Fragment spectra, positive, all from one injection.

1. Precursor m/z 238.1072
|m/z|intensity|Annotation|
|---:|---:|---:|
|72.081|34|C4H10N+ loss of C8H6O4|
|73.989|8||
|98.060|6|C5H8NO+ loss of C7H8O3|
|124.905|7||
|174.091|12|C11H12NO+ loss of CH2O2 + H2O|
|178.057|7||
|192.101|100|C11H14NO2+ loss of CH2O2|
|197.128|87||
|202.085|7|C12H12NO2+ loss of 2 H2O|
|220.096|29|C12H14NO3+ loss of H2O|
|238.107|90|C12H16NO4+ precursor|
ID: Likely formula C12H15NO4 ([M+H]+, ion C12H16NO4+). Estimated probability 0.75. RT 1468 s.

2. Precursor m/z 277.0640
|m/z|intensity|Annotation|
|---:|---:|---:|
|74.903|7||
|76.878|6||
|104.016|6|C3H6NOS+ loss of C10H7NO2|
|118.065|13|C8H8N+ loss of C5H5NO3S|
|130.065|7|C9H8N+ loss of C4H5NO3S|
|132.011|100|C4H6NO2S+ loss of C9H7NO|
|160.006|12|C5H6NO3S+ loss of C8H7N|
|201.226|7||
|203.027|8|C10H7N2OS+ loss of C3H6O2|
|249.068|50|C12H13N2O2S+ loss of CO|
ID: Likely formula C13H12N2O3S ([M+H]+, ion C13H13N2O3S+). Estimated probability 0.85. RT 1435 s.
Chance of each structure for C13H12N2O3S [M+H]+: O=C(O)C1CSC(c2c[nH]c3ccccc23)C(=O)N1 (in silico): 0.09; O=C(O)C1CSC(=O)C(c2c[nH]c3ccccc23)N1 (in silico): 0.04; something else: 0.87

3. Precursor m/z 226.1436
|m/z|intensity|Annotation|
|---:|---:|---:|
|71.050|6|C4H7O+ loss of C8H13NO2|
|86.097|4|C5H12N+ loss of C7H8O3|
|91.883|4||
|101.050|4||
|137.116|7||
|138.091|16|C8H12NO+ loss of C4H8O2|
|152.106|6|C9H14NO+ loss of C3H6O2|
|153.018|25||
|166.086|4|C9H12NO2+ loss of C3H8O|
|180.100|6|C10H14NO2+ loss of C2H6O|
|183.120|8||
|184.097|5|C9H14NO3+ loss of C3H6|
|185.044|27||
|190.122|5|C12H16NO+ loss of 2 H2O|
|190.969|3||
|198.112|4|C10H16NO3+ loss of C2H4|
|205.115|4||
|207.105|4||
|208.132|49|C12H18NO2+ loss of H2O|
|226.143|100|C12H20NO3+ precursor|
ID: Likely formula C12H19NO3 ([M+H]+, ion C12H20NO3+). Estimated probability 0.85. RT 1361 s.

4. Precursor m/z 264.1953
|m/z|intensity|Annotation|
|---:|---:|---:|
|56.904|1||
|83.029|1||
|99.008|2||
|120.081|12|C8H10N+ loss of C8H16O2|
|168.033|1||
|215.179|1||
|218.080|3||
|246.185|10|C16H24NO+ loss of H2O|
|264.195|100|C16H26NO2+ precursor|
ID: Likely formula C16H25NO2 ([M+H]+, ion C16H26NO2+). Estimated probability 0.72. RT 1315 s.
Chance of each structure for C16H25NO2 [M+H]+: N-[4-(2-hydroxyethyl)phenyl]octanamide, CCCCCCCC(=O)Nc1ccc(CCO)cc1: 0.22; N-(2-hydroxy-2-phenylethyl)octanamide, CCCCCCCC(=O)NCC(O)c1ccccc1: 0.03; something else: 0.75

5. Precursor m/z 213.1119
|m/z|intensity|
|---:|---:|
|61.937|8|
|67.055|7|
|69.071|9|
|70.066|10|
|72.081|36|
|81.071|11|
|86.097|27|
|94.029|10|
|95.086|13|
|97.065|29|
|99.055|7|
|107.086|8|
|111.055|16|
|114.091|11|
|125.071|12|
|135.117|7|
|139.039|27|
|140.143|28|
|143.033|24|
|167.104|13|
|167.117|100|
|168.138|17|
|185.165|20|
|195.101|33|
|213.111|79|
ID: Losses from the precursor: H2O to 195.101, C5H8O4 to 81.071. Fragments with one fitting formula: 135.117 C10H15+, 107.086 C8H11+, 95.086 C7H11+, 81.071 C6H9+, 72.081 C4H10N+, 70.066 C4H8N+, 69.071 C5H9+, 67.055 C5H7+. RT 1479 s.

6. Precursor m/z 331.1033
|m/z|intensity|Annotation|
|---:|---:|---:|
|144.904|7||
|198.066|41|C11H8N3O+ loss of C4H7NO4|
|214.060|10|C11H8N3O2+ loss of C4H7NO3|
|232.071|17|C11H10N3O3+ loss of C4H5NO2|
|260.066|17|C12H10N3O4+ loss of C3H5NO|
|285.098|8|C14H13N4O3+ loss of CH2O2|
|306.052|8||
|313.092|100|C15H13N4O4+ loss of H2O|
ID: Ion formula probably C15H15N4O5+. Estimated probability 0.65. RT 1389 s.
Chance of each structure for C15H14N4O5 [M+H]+: Cn1nc(C(=O)O)c2cc(NC3=CC(=O)N(CCO)C3=O)ccc21: 0.12; something else: 0.88

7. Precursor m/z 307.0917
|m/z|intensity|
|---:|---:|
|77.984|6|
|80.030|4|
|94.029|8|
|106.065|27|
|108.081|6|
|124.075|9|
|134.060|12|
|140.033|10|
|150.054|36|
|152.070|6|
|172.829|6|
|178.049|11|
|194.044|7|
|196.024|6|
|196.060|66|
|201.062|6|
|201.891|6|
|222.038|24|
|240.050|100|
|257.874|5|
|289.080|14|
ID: Losses from the precursor: H2O to 289.080, C5H7NO3 to 178.049. Candidate ion formulas, none certain: C14H15N2O6+ (87% of fragment height). The first would be C14H14N2O6 as [M+H]+. If C14H15N2O6+: fragments: 289.080 C14H13N2O5+, 240.050 C10H10NO6+, 222.038 C10H8NO5+, 196.060 C9H10NO4+, 196.024 C8H6NO5+, 194.044 C9H8NO4+, 178.049 C9H8NO3+, 152.070 C8H10NO2+, 150.054 C8H8NO2+, 140.033 C6H6NO3+, 134.060 C8H8NO+, 124.075 C7H10NO+, 108.081 C7H10N+, 106.065 C7H8N+, 94.029 C5H4NO+. RT 1251 s.

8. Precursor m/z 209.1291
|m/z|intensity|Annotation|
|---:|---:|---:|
|67.055|4|C5H7+ loss of C6H10N2O2|
|86.872|4||
|95.085|6|C7H11+ loss of C4H6N2O2|
|107.085|10|C8H11+ loss of C3H6N2O2|
|111.033|4||
|121.084|11||
|125.071|52|C6H9N2O+ loss of C5H8O|
|135.079|6|C9H11O+ loss of C2H6N2O|
|141.955|5||
|149.107|7|C9H13N2+ loss of C2H4O2|
|153.065|16|C7H9N2O2+ loss of C4H8|
|153.138|10|C9H17N2+ loss of C2O2|
|173.132|6||
|177.101|7|C10H13N2O+ loss of CH4O|
|206.945|4||
|209.128|100|C11H17N2O2+ precursor|
ID: Ion formula probably C11H17N2O2+. A better scan would help confirm this. Estimated probability 0.84. RT 1419 s.

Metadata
Species: Streptomyces coelicolor
Mass spectrometer: Diones UltiMate 3000
Preparation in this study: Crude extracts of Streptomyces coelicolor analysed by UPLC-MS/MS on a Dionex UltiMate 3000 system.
Study: Streptomyces data August 2019
